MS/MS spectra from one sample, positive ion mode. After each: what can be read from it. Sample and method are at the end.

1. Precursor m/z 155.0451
strong (>30%): 109.0396 [C5H5N2O+ (loss of CH2O2)] 110.0713 111.0553 [C5H7N2O+ (loss of CO2)]
medium (5-30%): 81.0449 [C4H5N2+ (loss of C2H2O3)] 82.0526 83.0605 [C4H7N2+ (loss of C2O3)] 112.0756 113.9637 128.0818 155.0450 [precursor]
weak (<5%): 72.9374 74.0967 86.0599 95.0602 96.9218 110.0429 124.0755 131.9739
Result: Tentatively 3-(1H-imidazol-5-yl)-2-oxopropanoic acid, O=C(O)C(=O)Cc1cnc[nH]1 (C6H6N2O3, [M+H]+). Retention time: 0.4 min.
Structure candidates for C6H6N2O3 [M+H]+, most likely first: 0.52 3-(1H-imidazol-5-yl)-2-oxopropanoic acid, O=C(O)C(=O)Cc1cnc[nH]1 | 0.48 not listed

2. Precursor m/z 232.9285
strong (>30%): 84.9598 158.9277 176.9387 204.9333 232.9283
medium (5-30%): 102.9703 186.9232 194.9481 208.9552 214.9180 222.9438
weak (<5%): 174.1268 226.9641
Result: Likely inorganic or metal-containing ion. Retention time: 0.2 min.

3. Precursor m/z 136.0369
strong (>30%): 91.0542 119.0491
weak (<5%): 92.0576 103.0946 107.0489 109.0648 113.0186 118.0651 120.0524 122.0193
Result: Composition C5H7NNaO2+; not identified further. Another ion of the same compound would help confirm this. Some main peaks are unassigned, so the spectrum may be mixed. Retention time: 0.5 min.

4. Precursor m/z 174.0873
strong (>30%): 70.0654 [C4H8N+] 114.0550 [C5H8NO2+ (loss of CH4N2O)]
medium (5-30%): 60.0561 71.0494 [C4H7O+] 98.0965 174.0875 [precursor]
weak (<5%): 112.0870 115.0583 116.0705 [C5H10NO2+ (loss of CH2N2O)] 116.1069 130.0863 130.0975 156.1383
Result: Tentatively 2-oxoarginine, N=C(N)NCCCC(=O)C(=O)O (C6H11N3O3, [M+H]+). Class: Carboxylic acids and derivatives. Retention time: 0.4 min.
Structure candidates for C6H11N3O3 [M+H]+, most likely first: 0.70 2-oxoarginine, N=C(N)NCCCC(=O)C(=O)O | 0.30 not listed

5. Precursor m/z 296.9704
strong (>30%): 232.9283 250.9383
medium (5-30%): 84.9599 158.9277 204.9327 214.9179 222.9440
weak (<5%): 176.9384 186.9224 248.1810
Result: Likely inorganic or metal-containing ion. Retention time: 0.1 min.

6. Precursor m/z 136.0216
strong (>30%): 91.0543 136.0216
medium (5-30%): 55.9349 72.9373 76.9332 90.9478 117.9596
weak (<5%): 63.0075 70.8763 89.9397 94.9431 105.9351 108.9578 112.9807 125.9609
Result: Likely inorganic or metal-containing ion. Retention time: 0.1 min.

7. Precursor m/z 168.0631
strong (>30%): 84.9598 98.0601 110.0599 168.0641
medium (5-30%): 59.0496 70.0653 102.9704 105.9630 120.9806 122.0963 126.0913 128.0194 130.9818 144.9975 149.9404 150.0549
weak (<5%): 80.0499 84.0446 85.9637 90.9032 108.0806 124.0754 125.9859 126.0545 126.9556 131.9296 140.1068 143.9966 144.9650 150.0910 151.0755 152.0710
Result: Likely inorganic or metal-containing ion. This scan alone may not settle the call. Retention time: 0.5 min.

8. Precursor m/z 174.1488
strong (>30%): 70.0654 [C4H8N+] 114.0550 174.1488 [precursor]
medium (5-30%): 59.0496 [C3H7O+] 60.0560 71.0494 [C4H7O+] 98.0964 [C6H12N+ (loss of C3H8O2)] 116.0706 [C5H10NO2+ (loss of C4H10)] 116.1069 [C6H14NO+ (loss of C3H6O)] 130.0974 156.1383 [C9H18NO+ (loss of H2O)] 158.0925
weak (<5%): 55.0547 69.0702 72.0811 86.0601 [C4H8NO+ (loss of C5H12O)] 88.0757 112.0870 114.0913 115.0393 115.0584 130.0863 138.1276 151.9371 157.1085
Result: Composition C9H20NO2+; not identified further. Retention time: 0.3 min.
Structure candidates, most likely first: 0.30 Triisopropanolamine, CC(O)CN(CC(C)O)CC(C)O as [M+H-H2O]+ | 0.15 1-(2,6-dimethylmorpholin-4-yl)propan-2-ol, CC(O)CN1CC(C)OC(C)C1 as [M+H]+ | 0.55 not listed

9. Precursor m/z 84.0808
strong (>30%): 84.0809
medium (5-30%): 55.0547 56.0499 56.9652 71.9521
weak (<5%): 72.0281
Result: Composition C5H10N+; not identified further. Retention time: 0.3 min.

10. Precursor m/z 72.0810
strong (>30%): 55.0547 [C4H7+ (loss of NH3)] 72.0810 [precursor]
medium (5-30%): 55.0183 57.0578
weak (<5%): 53.0391 56.0500 [C3H6N+ (loss of CH4)]
Result: Best ion formula, uncertain: C4H10N+. May be an in-source fragment. Retention time: 0.4 min.

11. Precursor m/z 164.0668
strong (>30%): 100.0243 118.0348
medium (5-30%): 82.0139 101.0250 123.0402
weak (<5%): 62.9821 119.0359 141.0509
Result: Likely magnesium adduct ion: MgC6H10N3O+. Retention time: 0.2 min.

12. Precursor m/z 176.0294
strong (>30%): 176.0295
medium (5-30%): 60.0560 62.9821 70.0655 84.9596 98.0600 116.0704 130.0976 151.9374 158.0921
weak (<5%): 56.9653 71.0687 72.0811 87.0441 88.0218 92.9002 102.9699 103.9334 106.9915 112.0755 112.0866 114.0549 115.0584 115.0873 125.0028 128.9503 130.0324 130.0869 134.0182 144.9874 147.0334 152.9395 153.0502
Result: No formula scored well. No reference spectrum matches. Retention time: 0.5 min.

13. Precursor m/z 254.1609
strong (>30%): 195.1127 [C10H15N2O2+ (loss of CH5N3)] 254.1610 [precursor]
medium (5-30%): 80.9480 167.1178 [C9H15N2O+ (loss of C2H5N3O)] 194.1287 [C10H16N3O+ (loss of CH4N2O)] 237.1345 [C11H17N4O2+ (loss of NH3)]
weak (<5%): 70.0654 98.0600 125.0708 196.1162
Result: [M+H]+ of C11H19N5O2; a weak lead is Verpacamide A, NC(N)=NCCCC1NC(=O)C2CCCN2C1=O or something close to it. Class: Carboxylic acids and derivatives. Retention time: 0.3 min.
Structure candidates for C11H19N5O2 [M+H]+, most likely first: 0.60 Verpacamide A, NC(N)=NCCCC1NC(=O)C2CCCN2C1=O | 0.40 not listed

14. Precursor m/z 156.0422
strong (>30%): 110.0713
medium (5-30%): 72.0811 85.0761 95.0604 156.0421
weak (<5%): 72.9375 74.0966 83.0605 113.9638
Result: Fragments with one fitting formula: 72.0811 C4H10N+. No formula scored well. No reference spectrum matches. Retention time: 0.3 min.

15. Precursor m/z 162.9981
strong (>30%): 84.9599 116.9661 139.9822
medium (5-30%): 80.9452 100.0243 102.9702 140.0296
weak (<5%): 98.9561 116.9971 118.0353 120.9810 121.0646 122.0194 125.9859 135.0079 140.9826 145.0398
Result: Likely inorganic or metal-containing ion. Retention time: 0.1 min.

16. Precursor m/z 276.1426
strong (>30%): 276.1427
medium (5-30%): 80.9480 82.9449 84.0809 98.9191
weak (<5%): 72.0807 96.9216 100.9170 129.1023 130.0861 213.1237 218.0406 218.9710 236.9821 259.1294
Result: Composition C11H19N5NaO2+; not identified further. Another ion of the same compound would help confirm this. Retention time: 0.3 min.

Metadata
Source given for the study: food fermentation metagenome
MS platform: Q Exactive
Preparation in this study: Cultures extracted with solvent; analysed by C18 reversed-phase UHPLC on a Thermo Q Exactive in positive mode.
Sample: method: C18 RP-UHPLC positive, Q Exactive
Dataset: cheese cultures - Jan 2018
